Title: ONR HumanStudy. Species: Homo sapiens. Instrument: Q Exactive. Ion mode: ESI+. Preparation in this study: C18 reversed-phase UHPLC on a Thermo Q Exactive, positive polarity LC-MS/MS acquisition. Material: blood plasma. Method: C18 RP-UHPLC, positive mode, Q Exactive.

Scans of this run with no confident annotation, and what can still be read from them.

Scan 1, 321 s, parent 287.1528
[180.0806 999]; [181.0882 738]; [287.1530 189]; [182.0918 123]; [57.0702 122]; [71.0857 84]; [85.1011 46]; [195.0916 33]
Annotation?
Likely formula C20H18N2 ([M+H]+, ion C20H19N2+).
Peaks: 287.1530 = C20H19N2+ precursor; 181.0882 = C13H11N+•; 180.0806 = C13H10N+; 71.0857 = C5H11+; 57.0702 = C4H9+

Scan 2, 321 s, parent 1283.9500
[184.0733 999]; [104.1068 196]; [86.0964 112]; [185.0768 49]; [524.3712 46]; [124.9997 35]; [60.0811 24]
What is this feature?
Fragments with one fitting formula: 104.1068 C5H14NO+, 86.0964 C5H12N+. Often a marker: 104.1068 (choline); isomers are possible.

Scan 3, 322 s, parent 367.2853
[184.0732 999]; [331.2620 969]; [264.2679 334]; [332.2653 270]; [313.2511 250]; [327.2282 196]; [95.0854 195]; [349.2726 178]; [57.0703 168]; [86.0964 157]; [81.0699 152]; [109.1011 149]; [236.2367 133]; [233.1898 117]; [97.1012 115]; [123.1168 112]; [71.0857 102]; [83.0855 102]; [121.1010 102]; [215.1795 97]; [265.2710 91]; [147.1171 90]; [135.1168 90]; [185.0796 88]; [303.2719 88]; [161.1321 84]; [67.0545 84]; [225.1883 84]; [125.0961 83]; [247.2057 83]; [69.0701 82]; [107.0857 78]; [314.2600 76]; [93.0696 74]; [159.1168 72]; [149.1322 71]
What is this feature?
Fragments with one fitting formula: 161.1321 C12H17+, 159.1168 C12H15+, 149.1322 C11H17+, 147.1171 C11H15+, 135.1168 C10H15+, 123.1168 C9H15+, 121.1010 C9H13+, 109.1011 C8H13+, 107.0857 C8H11+, 97.1012 C7H13+, 95.0854 C7H11+, 93.0696 C7H9+, 86.0964 C5H12N+, 83.0855 C6H11+, 81.0699 C6H9+, 71.0857 C5H11+, 69.0701 C5H9+, 67.0545 C5H7+, 57.0703 C4H9+.

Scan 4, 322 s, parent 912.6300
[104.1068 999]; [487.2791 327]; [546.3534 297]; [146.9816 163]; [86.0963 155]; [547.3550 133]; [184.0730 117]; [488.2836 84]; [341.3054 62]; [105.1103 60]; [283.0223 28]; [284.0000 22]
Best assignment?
Fragments with one fitting formula: 104.1068 C5H14NO+, 86.0963 C5H12N+. Often a marker: 104.1068 (choline); isomers are possible.

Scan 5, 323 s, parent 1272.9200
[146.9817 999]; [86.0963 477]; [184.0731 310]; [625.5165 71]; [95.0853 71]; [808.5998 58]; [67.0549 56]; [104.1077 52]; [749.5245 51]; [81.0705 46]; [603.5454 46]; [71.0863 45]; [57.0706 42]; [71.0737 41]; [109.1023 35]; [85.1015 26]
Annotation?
Fragments with one fitting formula: 104.1077 C5H14NO+, 95.0853 C7H11+, 86.0963 C5H12N+, 67.0549 C5H7+.

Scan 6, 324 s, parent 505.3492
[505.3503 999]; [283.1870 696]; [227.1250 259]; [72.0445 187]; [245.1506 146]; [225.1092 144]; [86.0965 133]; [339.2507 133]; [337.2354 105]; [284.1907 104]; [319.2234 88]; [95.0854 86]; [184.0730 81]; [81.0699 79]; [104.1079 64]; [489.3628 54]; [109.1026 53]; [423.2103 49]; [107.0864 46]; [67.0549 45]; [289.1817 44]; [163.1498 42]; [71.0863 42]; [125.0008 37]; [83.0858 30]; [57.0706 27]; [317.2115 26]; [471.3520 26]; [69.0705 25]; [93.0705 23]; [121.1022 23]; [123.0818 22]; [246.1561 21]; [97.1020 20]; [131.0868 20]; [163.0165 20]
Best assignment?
Fragments with one fitting formula: 107.0864 C8H11+, 104.1079 C5H14NO+, 95.0854 C7H11+, 86.0965 C5H12N+, 81.0699 C6H9+, 72.0445 C3H6NO+, 71.0863 C5H11+, 67.0549 C5H7+.

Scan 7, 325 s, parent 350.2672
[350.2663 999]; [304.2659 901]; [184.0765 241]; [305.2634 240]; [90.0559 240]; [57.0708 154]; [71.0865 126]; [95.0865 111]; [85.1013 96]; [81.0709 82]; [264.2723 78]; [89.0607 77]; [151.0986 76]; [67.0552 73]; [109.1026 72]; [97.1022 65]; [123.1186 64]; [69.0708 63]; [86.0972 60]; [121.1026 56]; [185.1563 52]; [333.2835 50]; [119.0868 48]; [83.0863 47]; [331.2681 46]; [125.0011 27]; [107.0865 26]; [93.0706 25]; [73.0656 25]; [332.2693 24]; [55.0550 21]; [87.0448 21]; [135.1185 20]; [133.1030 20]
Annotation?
Ion formula C19H37NNaO3+; adduct and structure open. Another ion of the same compound would help confirm this.

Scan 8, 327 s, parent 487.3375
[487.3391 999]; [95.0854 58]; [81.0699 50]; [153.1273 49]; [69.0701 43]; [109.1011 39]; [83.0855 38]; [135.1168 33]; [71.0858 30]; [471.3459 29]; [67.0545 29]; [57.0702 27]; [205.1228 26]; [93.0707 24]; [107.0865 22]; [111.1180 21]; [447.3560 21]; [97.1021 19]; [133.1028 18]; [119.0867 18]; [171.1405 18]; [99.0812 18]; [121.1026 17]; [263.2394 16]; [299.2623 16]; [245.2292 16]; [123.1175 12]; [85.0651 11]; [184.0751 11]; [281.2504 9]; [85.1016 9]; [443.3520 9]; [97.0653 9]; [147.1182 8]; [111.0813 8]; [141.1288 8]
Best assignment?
Ion formula probably C28H48NaO5+.
Peaks: 487.3391 = C28H48NaO5+ precursor; 443.3520 = C27H48NaO3+ (loss of CO2); 205.1228 = C13H17O2+; 153.1273 = C10H17O+; 135.1168 = C10H15+; 123.1175 = C9H15+; 111.0813 = C7H11O+; 109.1011 = C8H13+; 107.0865 = C8H11+; 99.0812 = C6H11O+; 97.1021 = C7H13+; 97.0653 = C6H9O+; 95.0854 = C7H11+; 93.0707 = C7H9+; 85.1016 = C6H13+; 85.0651 = C5H9O+; 83.0855 = C6H11+; 81.0699 = C6H9+; 71.0858 = C5H11+; 69.0701 = C5H9+; 67.0545 = C5H7+; 57.0702 = C4H9+

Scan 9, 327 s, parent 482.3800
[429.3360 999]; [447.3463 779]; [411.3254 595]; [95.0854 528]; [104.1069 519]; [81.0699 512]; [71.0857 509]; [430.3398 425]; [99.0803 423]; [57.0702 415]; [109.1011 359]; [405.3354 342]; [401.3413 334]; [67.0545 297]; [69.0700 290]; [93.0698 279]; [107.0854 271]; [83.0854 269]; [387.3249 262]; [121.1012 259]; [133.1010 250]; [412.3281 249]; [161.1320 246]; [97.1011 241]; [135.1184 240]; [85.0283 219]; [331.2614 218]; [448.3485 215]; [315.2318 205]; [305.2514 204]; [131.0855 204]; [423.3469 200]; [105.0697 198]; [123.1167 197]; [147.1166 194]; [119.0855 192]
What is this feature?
Fragments with one fitting formula: 161.1320 C12H17+, 147.1166 C11H15+, 133.1010 C10H13+, 131.0855 C10H11+, 123.1167 C9H15+, 121.1012 C9H13+, 119.0855 C9H11+, 109.1011 C8H13+, 107.0854 C8H11+, 105.0697 C8H9+, 104.1069 C5H14NO+, 97.1011 C7H13+, 95.0854 C7H11+, 93.0698 C7H9+, 85.0283 C4H5O2+, 83.0854 C6H11+, 81.0699 C6H9+, 71.0857 C5H11+, 69.0700 C5H9+, 67.0545 C5H7+, 57.0702 C4H9+. Often a marker: 104.1069 (choline); isomers are possible.

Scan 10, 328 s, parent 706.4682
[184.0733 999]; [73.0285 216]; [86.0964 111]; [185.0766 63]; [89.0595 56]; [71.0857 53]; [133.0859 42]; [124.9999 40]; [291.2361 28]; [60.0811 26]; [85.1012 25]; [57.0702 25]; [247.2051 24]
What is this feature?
Fragments with one fitting formula: 89.0595 C4H9O2+, 86.0964 C5H12N+, 73.0285 C3H5O2+, 71.0857 C5H11+.

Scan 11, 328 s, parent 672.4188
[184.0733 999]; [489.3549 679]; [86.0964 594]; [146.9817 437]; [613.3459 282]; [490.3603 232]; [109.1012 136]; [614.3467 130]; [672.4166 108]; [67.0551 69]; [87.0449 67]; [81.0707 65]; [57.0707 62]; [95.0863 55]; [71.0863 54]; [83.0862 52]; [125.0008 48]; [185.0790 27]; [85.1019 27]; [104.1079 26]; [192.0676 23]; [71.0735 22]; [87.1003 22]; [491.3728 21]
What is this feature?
Ion formula probably C33H64NNaO9P+.
Peaks: 672.4166 = C33H64NNaO9P+ precursor; 613.3459 = C30H55NaO9P+ (loss of C3H9N); 146.9817 = C2H5NaO4P+; 109.1012 = C8H13+; 95.0863 = C7H11+; 87.0449 = C4H7O2+; 86.0964 = C5H12N+; 83.0862 = C6H11+; 81.0707 = C6H9+; 71.0863 = C5H11+; 67.0551 = C5H7+; 57.0707 = C4H9+

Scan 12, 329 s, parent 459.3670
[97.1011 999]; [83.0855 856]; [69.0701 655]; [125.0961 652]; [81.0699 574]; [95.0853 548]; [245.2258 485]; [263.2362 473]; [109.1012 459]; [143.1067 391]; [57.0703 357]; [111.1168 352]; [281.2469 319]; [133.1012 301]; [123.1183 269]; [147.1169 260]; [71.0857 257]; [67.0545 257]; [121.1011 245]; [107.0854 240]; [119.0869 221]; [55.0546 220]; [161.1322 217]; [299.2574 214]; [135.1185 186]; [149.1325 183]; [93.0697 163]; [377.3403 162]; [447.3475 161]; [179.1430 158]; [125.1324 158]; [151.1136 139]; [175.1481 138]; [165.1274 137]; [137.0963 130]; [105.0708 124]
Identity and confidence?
Ion formula probably C26H51O6+.
Peaks: 377.3403 = C25H45O2+ (loss of CH6O4); 299.2574 = C18H35O3+; 281.2469 = C18H33O2+; 245.2258 = C18H29+; 179.1430 = C12H19O+; 175.1481 = C13H19+; 165.1274 = C11H17O+; 161.1322 = C12H17+; 149.1325 = C11H17+; 147.1169 = C11H15+; 143.1067 = C8H15O2+; 137.0963 = C9H13O+; 133.1012 = C10H13+; 125.1324 = C9H17+; 125.0961 = C8H13O+; 121.1011 = C9H13+; 111.1168 = C8H15+; 109.1012 = C8H13+; 107.0854 = C8H11+; 105.0708 = C8H9+; 97.1011 = C7H13+; 95.0853 = C7H11+; 93.0697 = C7H9+; 83.0855 = C6H11+; 81.0699 = C6H9+; 71.0857 = C5H11+; 69.0701 = C5H9+; 67.0545 = C5H7+; 57.0703 = C4H9+; 55.0546 = C4H7+

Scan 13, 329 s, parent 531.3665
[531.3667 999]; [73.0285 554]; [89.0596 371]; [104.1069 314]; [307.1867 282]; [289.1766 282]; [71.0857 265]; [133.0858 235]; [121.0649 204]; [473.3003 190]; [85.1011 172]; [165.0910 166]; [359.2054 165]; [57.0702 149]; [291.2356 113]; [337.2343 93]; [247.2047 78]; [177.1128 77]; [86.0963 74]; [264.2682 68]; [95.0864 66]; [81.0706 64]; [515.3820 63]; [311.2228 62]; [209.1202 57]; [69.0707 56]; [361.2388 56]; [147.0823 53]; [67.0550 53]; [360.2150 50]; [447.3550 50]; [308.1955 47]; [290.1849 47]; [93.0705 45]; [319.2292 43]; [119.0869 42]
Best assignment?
Fragments with one fitting formula: 104.1069 C5H14NO+, 95.0864 C7H11+, 93.0705 C7H9+, 89.0596 C4H9O2+, 86.0963 C5H12N+, 85.1011 C6H13+, 81.0706 C6H9+, 73.0285 C3H5O2+, 71.0857 C5H11+, 69.0707 C5H9+, 67.0550 C5H7+, 57.0702 C4H9+. Often a marker: 104.1069 (choline), 89.0596 (polyethylene glycol unit); isomers are possible.

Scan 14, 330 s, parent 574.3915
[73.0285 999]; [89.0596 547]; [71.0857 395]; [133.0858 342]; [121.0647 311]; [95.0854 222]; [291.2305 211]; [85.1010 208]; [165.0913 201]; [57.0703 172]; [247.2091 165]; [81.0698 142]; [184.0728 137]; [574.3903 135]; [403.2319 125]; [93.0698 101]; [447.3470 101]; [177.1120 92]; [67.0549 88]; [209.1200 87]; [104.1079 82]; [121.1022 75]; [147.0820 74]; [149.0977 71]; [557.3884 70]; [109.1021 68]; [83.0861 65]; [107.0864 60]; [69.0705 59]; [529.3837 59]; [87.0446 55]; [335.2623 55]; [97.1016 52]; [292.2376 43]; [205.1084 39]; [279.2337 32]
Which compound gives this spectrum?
Tentatively CCCCCCCCCc1ccc(OCCOCCOCCOCCOCCOCCOCCC(=O)O)cc1 or a related isomer (C30H52O9, [M+NH4]+).
Peaks: 574.3903 = C30H56NO9+ precursor; 447.3470 = C28H47O4+; 403.2319 = C20H35O8+; 291.2305 = C19H31O2+; 184.0728 = C9H12O4+•; 177.1120 = C8H17O4+; 165.0913 = C10H13O2+; 133.0858 = C6H13O3+; 121.1022 = C9H13+; 121.0647 = C8H9O+; 109.1021 = C8H13+; 107.0864 = C8H11+; 97.1016 = C7H13+; 95.0854 = C7H11+; 93.0698 = C7H9+; 89.0596 = C4H9O2+; 87.0446 = C4H7O2+; 85.1010 = C6H13+; 83.0861 = C6H11+; 81.0698 = C6H9+; 73.0285 = C3H5O2+; 71.0857 = C5H11+; 69.0705 = C5H9+; 67.0549 = C5H7+; 57.0703 = C4H9+
Chance of each structure for C30H52O9 [M+NH4]+: 0.21 CCCCCCCCCc1ccc(OCCOCCOCCOCCOCCOCCOCCC(=O)O)cc1; 0.05 CCCCCCCCCc1ccc(OCCOCCOCCOCCOCCOCCOCCOC=O)cc1 (in silico); 0.74 not listed

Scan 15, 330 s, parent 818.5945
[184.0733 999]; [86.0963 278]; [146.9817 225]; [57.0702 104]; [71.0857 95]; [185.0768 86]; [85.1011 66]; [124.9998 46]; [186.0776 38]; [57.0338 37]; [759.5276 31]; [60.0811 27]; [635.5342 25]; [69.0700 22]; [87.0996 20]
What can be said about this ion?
Tentatively the lipid PC 36:2;O2 (C44H84NO10P, [M+H]+).
Peaks: 184.0733 = C5H15NO4P+; 124.9998 = C2H6O4P+; 86.0963 = C5H12N+; 85.1011 = C6H13+; 71.0857 = C5H11+; 57.0702 = C4H9+

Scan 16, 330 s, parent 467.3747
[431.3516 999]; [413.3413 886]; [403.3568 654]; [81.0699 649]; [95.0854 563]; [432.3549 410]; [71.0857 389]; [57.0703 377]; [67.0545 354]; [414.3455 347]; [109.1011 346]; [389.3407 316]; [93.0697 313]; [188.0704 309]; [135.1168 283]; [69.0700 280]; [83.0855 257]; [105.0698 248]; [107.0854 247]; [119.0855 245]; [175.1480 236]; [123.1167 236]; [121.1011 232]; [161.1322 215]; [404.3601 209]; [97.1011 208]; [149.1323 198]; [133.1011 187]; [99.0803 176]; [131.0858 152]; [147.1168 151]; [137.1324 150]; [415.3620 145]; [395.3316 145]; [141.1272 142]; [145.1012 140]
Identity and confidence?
Ion formula C28H51O5+; adduct and structure open. This scan alone may not settle the call.
Peaks: 431.3516 = C28H47O3+ (loss of 2 H2O); 413.3413 = C28H45O2+ (loss of 3 H2O); 403.3568 = C27H47O2+ (loss of CH2O2 + H2O); 395.3316 = C28H43O+ (loss of H8O4); 389.3407 = C26H45O2+ (loss of C2H6O3); 175.1480 = C13H19+; 161.1322 = C12H17+; 149.1323 = C11H17+; 147.1168 = C11H15+; 145.1012 = C11H13+; 141.1272 = C9H17O+; 137.1324 = C10H17+; 135.1168 = C10H15+; 133.1011 = C10H13+; 131.0858 = C10H11+; 123.1167 = C9H15+; 121.1011 = C9H13+; 119.0855 = C9H11+; 109.1011 = C8H13+; 107.0854 = C8H11+; 105.0698 = C8H9+; 99.0803 = C6H11O+; 97.1011 = C7H13+; 95.0854 = C7H11+; 93.0697 = C7H9+; 83.0855 = C6H11+; 81.0699 = C6H9+; 71.0857 = C5H11+; 69.0700 = C5H9+; 67.0545 = C5H7+; 57.0703 = C4H9+
